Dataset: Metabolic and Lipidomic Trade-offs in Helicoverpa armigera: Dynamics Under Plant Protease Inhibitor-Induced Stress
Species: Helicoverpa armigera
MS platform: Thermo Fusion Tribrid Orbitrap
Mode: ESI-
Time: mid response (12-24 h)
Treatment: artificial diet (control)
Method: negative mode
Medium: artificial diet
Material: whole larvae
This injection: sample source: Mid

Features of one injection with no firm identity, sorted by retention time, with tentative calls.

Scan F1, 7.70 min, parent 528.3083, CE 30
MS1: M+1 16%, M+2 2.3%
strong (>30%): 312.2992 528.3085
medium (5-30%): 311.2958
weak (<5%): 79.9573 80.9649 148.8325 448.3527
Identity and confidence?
Best ion formula, uncertain: C28H47O7S-. What was isolated is the M+1 isotope of that ion.

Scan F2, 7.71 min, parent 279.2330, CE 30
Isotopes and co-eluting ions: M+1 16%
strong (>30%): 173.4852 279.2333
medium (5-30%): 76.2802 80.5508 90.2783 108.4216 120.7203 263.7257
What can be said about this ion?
Best ion formula, uncertain: C18H31O2-. This scan alone may not settle the call.

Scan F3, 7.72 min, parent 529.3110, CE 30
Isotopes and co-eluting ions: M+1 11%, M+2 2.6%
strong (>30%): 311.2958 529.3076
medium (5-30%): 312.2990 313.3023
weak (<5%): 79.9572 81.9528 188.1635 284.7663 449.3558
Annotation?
Best ion formula, uncertain: C28H47O7S-. What was isolated is the M+2 isotope of that ion.

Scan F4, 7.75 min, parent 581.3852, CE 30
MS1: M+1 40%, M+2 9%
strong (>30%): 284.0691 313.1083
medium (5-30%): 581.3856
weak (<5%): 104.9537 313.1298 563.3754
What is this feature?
Ranked ion formulas (unconfirmed): C28H59N2O6P2- (score 0.10, explains 71%).

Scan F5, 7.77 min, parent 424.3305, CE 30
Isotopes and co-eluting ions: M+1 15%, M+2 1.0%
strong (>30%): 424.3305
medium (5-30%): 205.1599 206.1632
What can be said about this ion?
Ion C29H43O2-, likely [M-H]- of C29H44O2; structure open. What was isolated is the M+1 isotope of that ion.

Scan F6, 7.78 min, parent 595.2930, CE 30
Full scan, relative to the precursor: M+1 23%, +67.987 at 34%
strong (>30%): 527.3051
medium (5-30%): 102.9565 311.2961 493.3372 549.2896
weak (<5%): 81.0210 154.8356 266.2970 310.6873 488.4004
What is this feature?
Best ion formula, uncertain: C29H48NaO9S-. Another ion of the same compound would help confirm this.
Peak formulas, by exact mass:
m/z 549.2896 C28H46NaO7S- loss of CH2O2
m/z 311.2961 C20H39O2-

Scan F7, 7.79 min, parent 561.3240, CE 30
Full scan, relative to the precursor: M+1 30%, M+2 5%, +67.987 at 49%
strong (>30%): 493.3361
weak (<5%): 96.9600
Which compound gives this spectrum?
[M-H+HCOONa]- of C29H50O4S; a weak lead is beta-Sitosteryl sulfate, CCC(CCC(C)C1CCC2C3CC=C4CC(OS(=O)(=O)O)CCC4(C)C3CCC12C)C(C)C or something close to it. Another ion of the same compound would help confirm this.

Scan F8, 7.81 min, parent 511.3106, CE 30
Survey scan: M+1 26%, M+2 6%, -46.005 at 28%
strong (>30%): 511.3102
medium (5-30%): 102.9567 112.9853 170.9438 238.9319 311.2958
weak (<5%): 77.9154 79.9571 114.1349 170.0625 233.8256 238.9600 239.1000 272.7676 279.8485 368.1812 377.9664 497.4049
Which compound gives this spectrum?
Best ion formula, uncertain: C28H47O6S-. Another ion of the same compound would help confirm this.
